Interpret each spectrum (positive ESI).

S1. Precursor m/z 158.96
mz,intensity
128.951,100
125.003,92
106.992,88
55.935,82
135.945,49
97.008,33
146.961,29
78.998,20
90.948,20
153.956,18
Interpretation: Reads as inorganic or metal-containing ion. RT 119 s.

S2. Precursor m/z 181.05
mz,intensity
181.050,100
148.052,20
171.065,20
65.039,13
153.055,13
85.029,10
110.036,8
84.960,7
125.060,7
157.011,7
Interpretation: Fragments with one fitting formula: 153.055 C8H9O3+, 125.060 C7H9O2+, 85.029 C4H5O2+, 65.039 C5H5+. RT 119 s.

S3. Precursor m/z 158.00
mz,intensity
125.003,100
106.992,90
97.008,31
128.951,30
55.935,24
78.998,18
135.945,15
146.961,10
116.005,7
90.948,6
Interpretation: Reads as inorganic or metal-containing ion. RT 119 s.

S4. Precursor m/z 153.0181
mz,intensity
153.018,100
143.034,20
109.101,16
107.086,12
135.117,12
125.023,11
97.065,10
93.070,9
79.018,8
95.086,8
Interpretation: Fragments with one fitting formula: 125.023 C6H5O3+, 79.018 C5H3O+. RT 119 s.

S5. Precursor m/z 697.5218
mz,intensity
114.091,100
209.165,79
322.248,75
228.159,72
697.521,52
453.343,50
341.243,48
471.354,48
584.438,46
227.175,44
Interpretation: Fragments with one fitting formula: 114.091 C6H12NO+. RT 120 s.

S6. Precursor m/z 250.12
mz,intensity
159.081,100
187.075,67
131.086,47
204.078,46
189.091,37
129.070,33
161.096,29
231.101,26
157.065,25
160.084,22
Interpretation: Fragments with one fitting formula: 131.086 C10H11+, 129.070 C10H9+. RT 121 s.

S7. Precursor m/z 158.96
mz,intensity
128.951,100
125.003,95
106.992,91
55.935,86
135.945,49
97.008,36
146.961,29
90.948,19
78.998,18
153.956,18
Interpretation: Reads as inorganic or metal-containing ion. RT 122 s.

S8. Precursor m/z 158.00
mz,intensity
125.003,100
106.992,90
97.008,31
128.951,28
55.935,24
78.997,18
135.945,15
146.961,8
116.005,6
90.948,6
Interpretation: Reads as inorganic or metal-containing ion. RT 123 s.

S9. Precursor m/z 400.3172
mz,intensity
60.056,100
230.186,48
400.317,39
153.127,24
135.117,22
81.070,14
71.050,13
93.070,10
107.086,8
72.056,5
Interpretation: Fragments with one fitting formula: 153.127 C10H17O+, 107.086 C8H11+, 93.070 C7H9+, 81.070 C6H9+, 71.050 C4H7O+. RT 123 s.

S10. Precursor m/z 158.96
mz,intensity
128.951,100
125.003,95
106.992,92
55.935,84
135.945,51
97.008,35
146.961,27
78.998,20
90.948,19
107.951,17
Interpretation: Reads as inorganic or metal-containing ion. RT 126 s.

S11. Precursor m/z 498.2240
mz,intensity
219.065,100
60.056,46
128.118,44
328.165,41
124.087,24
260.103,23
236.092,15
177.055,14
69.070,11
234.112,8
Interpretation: Fragments with one fitting formula: 128.118 C6H14N3+, 124.087 C6H10N3+, 69.070 C5H9+. RT 128 s.

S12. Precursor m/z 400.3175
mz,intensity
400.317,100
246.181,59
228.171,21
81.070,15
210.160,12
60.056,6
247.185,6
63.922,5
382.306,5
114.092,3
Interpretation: Fragments with one fitting formula: 114.092 C6H12NO+, 81.070 C6H9+. RT 129 s.

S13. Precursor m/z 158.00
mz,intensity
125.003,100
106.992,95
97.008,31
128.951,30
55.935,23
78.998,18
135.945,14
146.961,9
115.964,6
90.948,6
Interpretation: Reads as inorganic or metal-containing ion. RT 130 s.

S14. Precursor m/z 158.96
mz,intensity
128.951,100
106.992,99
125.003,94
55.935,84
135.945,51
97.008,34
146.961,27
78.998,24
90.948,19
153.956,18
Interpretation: Reads as inorganic or metal-containing ion. RT 130 s.

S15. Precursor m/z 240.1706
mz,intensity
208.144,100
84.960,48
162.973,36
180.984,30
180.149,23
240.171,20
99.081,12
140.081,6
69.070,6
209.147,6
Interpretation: Fragments with one fitting formula: 99.081 C6H11O+, 69.070 C5H9+. RT 131 s.

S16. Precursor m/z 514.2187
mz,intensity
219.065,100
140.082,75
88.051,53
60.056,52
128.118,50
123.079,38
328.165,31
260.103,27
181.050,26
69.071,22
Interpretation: Fragments with one fitting formula: 140.082 C6H10N3O+, 128.118 C6H14N3+, 69.071 C5H9+. RT 132 s.

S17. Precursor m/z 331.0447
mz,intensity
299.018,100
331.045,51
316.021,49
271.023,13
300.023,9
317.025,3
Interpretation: Unknown. RT 132 s.

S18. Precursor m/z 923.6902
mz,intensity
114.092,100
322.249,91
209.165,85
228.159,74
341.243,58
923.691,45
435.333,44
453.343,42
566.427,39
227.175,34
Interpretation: Fragments with one fitting formula: 114.092 C6H12NO+. RT 133 s.

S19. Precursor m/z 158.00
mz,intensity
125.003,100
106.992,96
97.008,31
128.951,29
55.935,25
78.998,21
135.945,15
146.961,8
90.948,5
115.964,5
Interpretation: Reads as inorganic or metal-containing ion. RT 135 s.

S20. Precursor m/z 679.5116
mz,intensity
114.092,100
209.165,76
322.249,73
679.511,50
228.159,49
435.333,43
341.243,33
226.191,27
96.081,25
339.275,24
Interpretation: Fragments with one fitting formula: 114.092 C6H12NO+, 96.081 C6H10N+. RT 136 s.

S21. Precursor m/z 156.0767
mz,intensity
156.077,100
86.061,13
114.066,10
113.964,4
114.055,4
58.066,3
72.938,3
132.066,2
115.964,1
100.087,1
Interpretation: Fragments with one fitting formula: 114.066 C4H8N3O+, 114.055 C5H8NO2+, 100.087 C4H10N3+, 86.061 C4H8NO+, 58.066 C3H8N+. RT 136 s.

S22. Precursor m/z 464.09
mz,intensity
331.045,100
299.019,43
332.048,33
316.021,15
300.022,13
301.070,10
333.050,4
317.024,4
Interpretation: [M+H]+ of C21H18O12; a weak lead is COc1c(O)cc2c(=O)oc3c(OC)c(OC4OCC(O)C(O)C4O)cc4c(=O)oc1c2c34 or something close to it. The selected precursor is its M+1 isotope peak. RT 141 s.

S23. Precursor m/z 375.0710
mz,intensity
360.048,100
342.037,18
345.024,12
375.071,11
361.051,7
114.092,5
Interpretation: Fragments with one fitting formula: 114.092 C6H12NO+. RT 142 s.

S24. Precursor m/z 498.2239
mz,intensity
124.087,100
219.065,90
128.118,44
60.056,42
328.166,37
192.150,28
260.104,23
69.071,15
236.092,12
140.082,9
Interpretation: Fragments with one fitting formula: 140.082 C6H10N3O+, 128.118 C6H14N3+, 124.087 C6H10N3+. RT 142 s.

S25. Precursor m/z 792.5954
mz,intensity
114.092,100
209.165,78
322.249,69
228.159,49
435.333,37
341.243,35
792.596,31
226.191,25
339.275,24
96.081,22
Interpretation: Fragments with one fitting formula: 114.092 C6H12NO+, 96.081 C6H10N+. RT 143 s.

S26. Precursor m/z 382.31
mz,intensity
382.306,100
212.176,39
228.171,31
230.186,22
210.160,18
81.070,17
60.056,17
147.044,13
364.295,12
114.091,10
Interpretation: Fragments with one fitting formula: 114.091 C6H12NO+, 81.070 C6H9+. RT 151 s.

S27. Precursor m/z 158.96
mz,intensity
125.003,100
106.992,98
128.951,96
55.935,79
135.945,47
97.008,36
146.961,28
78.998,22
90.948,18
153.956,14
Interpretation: Reads as inorganic or metal-containing ion. RT 154 s.

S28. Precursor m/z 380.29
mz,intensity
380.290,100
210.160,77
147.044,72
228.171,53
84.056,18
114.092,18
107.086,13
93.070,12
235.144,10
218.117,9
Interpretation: Fragments with one fitting formula: 114.092 C6H12NO+, 107.086 C8H11+, 93.070 C7H9+, 84.056 C3H6N3+. RT 156 s.

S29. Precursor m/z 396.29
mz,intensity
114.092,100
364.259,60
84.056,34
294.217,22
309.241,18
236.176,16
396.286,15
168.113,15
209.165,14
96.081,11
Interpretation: Fragments with one fitting formula: 168.113 C8H14N3O+, 114.092 C6H12NO+, 96.081 C6H10N+, 84.056 C3H6N3+. RT 156 s.

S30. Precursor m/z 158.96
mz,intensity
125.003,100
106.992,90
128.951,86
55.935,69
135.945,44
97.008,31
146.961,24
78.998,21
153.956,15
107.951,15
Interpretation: Reads as inorganic or metal-containing ion. RT 157 s.

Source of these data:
Organism or sample type: Euphorbiaceae
Acquired on: Q-Exactive Plus
Preparation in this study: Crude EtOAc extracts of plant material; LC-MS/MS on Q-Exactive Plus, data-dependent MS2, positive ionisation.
Method: Q-Exactive Plus, ddMS2, positive mode
Material: plant crude extract
Setting: New Caledonia
Extract: ethyl acetate
Dataset: New Caledonian Euphorbiaceae part2
